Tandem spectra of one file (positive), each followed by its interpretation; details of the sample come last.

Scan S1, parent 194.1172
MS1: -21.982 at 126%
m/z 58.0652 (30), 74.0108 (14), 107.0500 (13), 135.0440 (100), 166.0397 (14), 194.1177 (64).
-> Neutral losses: C3H9N to 135.0440. Fragments with one fitting formula: 58.0652 C3H8N+. It comes off at 35 s. Collision energy 50.

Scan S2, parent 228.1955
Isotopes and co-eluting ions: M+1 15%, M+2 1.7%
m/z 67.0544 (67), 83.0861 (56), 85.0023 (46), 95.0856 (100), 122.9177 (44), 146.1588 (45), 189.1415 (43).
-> Composition C13H26NO2+; not identified further. This scan alone may not settle the call. It comes off at 35 s. Collision energy 50.

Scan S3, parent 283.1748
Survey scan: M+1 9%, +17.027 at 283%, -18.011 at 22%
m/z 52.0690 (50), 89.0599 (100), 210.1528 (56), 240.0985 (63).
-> Likely formula C12H26O7 ([M+H]+, ion C12H27O7+). Some main peaks are unassigned, so the spectrum may be mixed. It comes off at 36 s. Collision energy 50.

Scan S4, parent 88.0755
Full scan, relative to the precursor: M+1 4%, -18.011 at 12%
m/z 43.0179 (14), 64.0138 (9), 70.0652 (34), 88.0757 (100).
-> Fragment formulas: 70.0652 C4H8N+, 43.0179 C2H3O+. Likely formula C4H9NO ([M+H]+, ion C4H10NO+). It comes off at 36 s. Collision energy 50.
Structure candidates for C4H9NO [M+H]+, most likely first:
- 3-aminobut-3-en-2-ol, C=C(N)C(C)O, p=0.15
- 2-(1-Aziridinyl)ethanol, OCCN1CC1, p=0.05
- (1-methylaziridin-2-yl)methanol, CN1CC1CO, p=0.04
- none of these, p=0.76

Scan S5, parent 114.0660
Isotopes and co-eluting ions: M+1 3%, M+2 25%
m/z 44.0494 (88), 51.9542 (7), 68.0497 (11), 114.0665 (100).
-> Likely formula C4H7N3O ([M+H]+, ion C4H8N3O+). It comes off at 36 s. Collision energy 50.
Structure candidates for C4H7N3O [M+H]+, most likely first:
- Creatinine, CN1CC(=O)NC1=N, p=0.37
- none of these, p=0.63

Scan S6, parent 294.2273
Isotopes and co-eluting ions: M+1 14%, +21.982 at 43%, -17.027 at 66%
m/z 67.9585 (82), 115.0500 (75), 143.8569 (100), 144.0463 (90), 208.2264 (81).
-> Composition C14H32NO5+; not identified further. This scan alone may not settle the call. Some main peaks are unassigned, so the spectrum may be mixed. It comes off at 37 s. Collision energy 50.

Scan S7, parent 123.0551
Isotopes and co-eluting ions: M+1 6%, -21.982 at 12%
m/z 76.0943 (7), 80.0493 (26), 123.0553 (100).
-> Likely formula C6H6N2O ([M+H]+, ion C6H7N2O+). This scan alone may not settle the call. It comes off at 37 s. Collision energy 50.
Structure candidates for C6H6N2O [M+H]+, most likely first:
- Nicotinamide, NC(=O)c1cccnc1, p=0.39
- Isonicotinamide, NC(=O)c1ccncc1, p=0.11
- 4H-pyrrolo[1,2-e][1,2,5]oxadiazine, C1=NOc2cccn2C1, p=0.05
- none of these, p=0.45

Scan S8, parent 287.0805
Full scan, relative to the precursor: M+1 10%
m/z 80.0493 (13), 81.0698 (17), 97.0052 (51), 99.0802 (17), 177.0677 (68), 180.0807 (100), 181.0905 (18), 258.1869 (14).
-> Fragment formulas: 177.0677 C7H14O3P+, 99.0802 C6H11O+, 97.0052 CH6O3P+, 81.0698 C6H9+. Best ion formula, uncertain: C9H21O6P2+. It comes off at 37 s. Collision energy 50.
Structure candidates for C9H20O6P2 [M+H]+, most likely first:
- CCC1(COP(C)(=O)OC)COP(C)(=O)OC1, p=0.38
- none of these, p=0.62

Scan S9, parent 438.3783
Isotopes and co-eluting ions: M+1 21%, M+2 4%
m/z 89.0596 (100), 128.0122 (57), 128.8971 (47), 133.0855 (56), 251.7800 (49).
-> Best ion formula, uncertain: C23H52NO6+. This scan alone may not settle the call. It comes off at 37 s. Collision energy 50.

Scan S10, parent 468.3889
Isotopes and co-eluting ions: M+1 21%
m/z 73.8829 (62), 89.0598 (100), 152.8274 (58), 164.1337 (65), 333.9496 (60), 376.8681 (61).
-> Best ion formula, uncertain: C24H54NO7+. Some main peaks are unassigned, so the spectrum may be mixed. It comes off at 37 s. Collision energy 50.

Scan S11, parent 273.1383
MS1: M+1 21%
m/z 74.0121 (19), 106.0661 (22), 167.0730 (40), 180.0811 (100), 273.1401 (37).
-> Likely formula C19H16N2 ([M+H]+, ion C19H17N2+). It comes off at 38 s. Collision energy 50.
Structure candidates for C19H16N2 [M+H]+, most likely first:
- 9-(2-pyridin-2-ylethyl)carbazole, c1ccc(CCn2c3ccccc3c3ccccc32)nc1, p=0.30
- 9-(2-pyridin-4-ylethyl)carbazole, c1ccc2c(c1)c1ccccc1n2CCc1ccncc1, p=0.18
- 3-(carbazol-9-ylmethyl)aniline, Nc1cccc(Cn2c3ccccc3c3ccccc32)c1, p=0.05
- none of these, p=0.47

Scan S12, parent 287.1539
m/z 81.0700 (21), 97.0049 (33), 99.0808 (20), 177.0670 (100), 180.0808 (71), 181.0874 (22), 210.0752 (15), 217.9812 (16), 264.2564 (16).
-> Fragments with one fitting formula: 99.0808 C6H11O+, 81.0700 C6H9+. The spectrum may be mixed. It comes off at 38 s. Collision energy 50.

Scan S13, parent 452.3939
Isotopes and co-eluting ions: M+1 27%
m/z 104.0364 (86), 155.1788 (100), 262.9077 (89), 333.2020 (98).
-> Composition C24H54NO6+; not identified further. This scan alone may not settle the call. Some main peaks are unassigned, so the spectrum may be mixed. It comes off at 38 s. Collision energy 50.

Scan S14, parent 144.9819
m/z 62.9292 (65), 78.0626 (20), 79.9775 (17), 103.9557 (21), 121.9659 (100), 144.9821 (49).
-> Reads as inorganic or metal-containing ion. It comes off at 39 s. Collision energy 50.

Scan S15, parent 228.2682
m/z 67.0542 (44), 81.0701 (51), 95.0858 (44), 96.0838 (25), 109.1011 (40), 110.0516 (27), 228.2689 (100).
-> Composition C15H34N+; not identified further. The spectrum may be mixed. It comes off at 39 s. Collision energy 50.

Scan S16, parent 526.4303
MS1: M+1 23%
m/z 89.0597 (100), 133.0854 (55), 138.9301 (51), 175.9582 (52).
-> [M+NH4]+ of C27H56O8; a weak lead is CCCCCCCCCCCCCOCCOCCOCCOCCOCCOCCOCCO or something close to it. Likely class: Organooxygen compounds. This scan alone may not settle the call. It comes off at 39 s. Collision energy 50.
Structure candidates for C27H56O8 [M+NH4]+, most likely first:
- CCCCCCCCCCCCCOCCOCCOCCOCCOCCOCCOCCO, p=0.65
- CC(C)CCCCCCCCCCOCCOCCOCCOCCOCCOCCOCCO, p=0.03
- none of these, p=0.32

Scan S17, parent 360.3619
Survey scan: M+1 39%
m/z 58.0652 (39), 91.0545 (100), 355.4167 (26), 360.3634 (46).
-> [M]+ of C25H46N; a weak lead is Cetalkonium, CCCCCCCCCCCCCCCC[N+](C)(C)Cc1ccccc1 or something close to it. Likely class: Benzene and substituted derivatives. It comes off at 39 s. Collision energy 50.
Structure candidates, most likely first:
- Cetalkonium, CCCCCCCCCCCCCCCC[N+](C)(C)Cc1ccccc1 as [M]+, p=0.65
- N-benzyl-16-methylheptadecan-1-amine, CC(C)CCCCCCCCCCCCCCCNCc1ccccc1 as [M+H]+, p=0.03
- none of these, p=0.32

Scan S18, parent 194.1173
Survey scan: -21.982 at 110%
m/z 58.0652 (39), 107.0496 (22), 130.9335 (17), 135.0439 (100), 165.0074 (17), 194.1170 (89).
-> Neutral losses: C3H9N to 135.0439. Fragments with one fitting formula: 58.0652 C3H8N+. It comes off at 40 s. Collision energy 50.

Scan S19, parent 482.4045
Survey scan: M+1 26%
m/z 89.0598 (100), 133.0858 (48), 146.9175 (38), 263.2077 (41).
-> Likely formula C25H52O7 ([M+NH4]+, ion C25H56NO7+). Likely class: Organooxygen compounds. This scan alone may not settle the call. It comes off at 40 s. Collision energy 50.
Structure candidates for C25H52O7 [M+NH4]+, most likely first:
- CCCCCCCCCCCCCOCCOCCOCCOCCOCCOCCO, p=0.44
- CC(C)CCCCCCCCCCOCCOCCOCCOCCOCCOCCO, p=0.05
- none of these, p=0.51

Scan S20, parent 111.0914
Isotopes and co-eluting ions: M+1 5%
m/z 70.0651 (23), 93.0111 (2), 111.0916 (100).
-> Composition C6H11N2+; not identified further. This scan alone may not settle the call. It comes off at 41 s. Collision energy 50.

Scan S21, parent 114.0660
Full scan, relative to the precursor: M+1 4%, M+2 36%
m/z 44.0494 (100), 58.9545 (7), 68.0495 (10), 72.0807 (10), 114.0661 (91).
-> Likely formula C4H7N3O ([M+H]+, ion C4H8N3O+). It comes off at 41 s. Collision energy 50.
Structure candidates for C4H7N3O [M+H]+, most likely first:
- Creatinine, CN1CC(=O)NC1=N, p=0.37
- none of these, p=0.63

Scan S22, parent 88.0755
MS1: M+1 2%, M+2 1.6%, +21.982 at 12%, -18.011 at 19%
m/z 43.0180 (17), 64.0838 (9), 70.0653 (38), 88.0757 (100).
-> Likely formula C4H9NO ([M+H]+, ion C4H10NO+). It comes off at 41 s. Collision energy 50.
Structure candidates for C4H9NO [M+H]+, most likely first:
- 2-(1-Aziridinyl)ethanol, OCCN1CC1, p=0.31
- 3-aminobut-3-en-2-ol, C=C(N)C(C)O, p=0.04
- none of these, p=0.65

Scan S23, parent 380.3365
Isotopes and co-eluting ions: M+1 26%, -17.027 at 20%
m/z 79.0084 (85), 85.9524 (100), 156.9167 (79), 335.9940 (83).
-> Best ion formula, uncertain: C20H46NO5+. This scan alone may not settle the call. Some main peaks are unassigned, so the spectrum may be mixed. It comes off at 41 s. Collision energy 50.

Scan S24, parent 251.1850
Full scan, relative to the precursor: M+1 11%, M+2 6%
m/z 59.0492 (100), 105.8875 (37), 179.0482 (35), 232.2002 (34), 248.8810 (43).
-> Best ion formula, uncertain: C12H27O5+. Some main peaks are unassigned, so the spectrum may be mixed. It comes off at 41 s. Collision energy 50.

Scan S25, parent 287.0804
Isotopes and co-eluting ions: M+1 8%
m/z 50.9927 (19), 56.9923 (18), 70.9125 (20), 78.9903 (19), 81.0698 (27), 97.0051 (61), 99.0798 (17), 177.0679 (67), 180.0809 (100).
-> Peaks explained: 177.0679 C7H14O3P+, 97.0051 CH6O3P+, 81.0698 C6H9+. Likely formula C9H20O6P2 ([M+H]+, ion C9H21O6P2+). Some main peaks are unassigned, so the spectrum may be mixed. It comes off at 42 s. Collision energy 50.

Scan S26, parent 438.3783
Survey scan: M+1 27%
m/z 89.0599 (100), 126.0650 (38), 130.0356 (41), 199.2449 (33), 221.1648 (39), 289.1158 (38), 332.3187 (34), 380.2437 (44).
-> Composition C23H52NO6+; not identified further. This scan alone may not settle the call. Some main peaks are unassigned, so the spectrum may be mixed. It comes off at 42 s. Collision energy 50.

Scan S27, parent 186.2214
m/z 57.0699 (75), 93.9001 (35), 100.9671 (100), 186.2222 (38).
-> Composition C12H28N+; not identified further. Some main peaks are unassigned, so the spectrum may be mixed. The spectrum may be mixed. It comes off at 42 s. Collision energy 50.

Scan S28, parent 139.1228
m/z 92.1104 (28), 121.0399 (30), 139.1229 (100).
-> Best ion formula, uncertain: C8H15N2+. This scan alone may not settle the call. The spectrum may be mixed. It comes off at 42 s. Collision energy 50.

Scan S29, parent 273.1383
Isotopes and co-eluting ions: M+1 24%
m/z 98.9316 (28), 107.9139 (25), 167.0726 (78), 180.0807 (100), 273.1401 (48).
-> Best ion formula, uncertain: C19H17N2+. It comes off at 43 s. Collision energy 50.
Structure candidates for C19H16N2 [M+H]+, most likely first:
- N,N'-diphenylbenzenecarboximidamide, c1ccc(N=C(Nc2ccccc2)c2ccccc2)cc1, p=0.28
- N-(benzhydrylideneamino)aniline, c1ccc(NN=C(c2ccccc2)c2ccccc2)cc1, p=0.05
- none of these, p=0.67

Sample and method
Organism or sample type: Homo sapiens (uninfected)
Acquired on: Thermo Orbitrap Exploris 240
Treatment: vehicle (DMSO)
Health: uninfected
Material: red blood cells
Time: 8 h
This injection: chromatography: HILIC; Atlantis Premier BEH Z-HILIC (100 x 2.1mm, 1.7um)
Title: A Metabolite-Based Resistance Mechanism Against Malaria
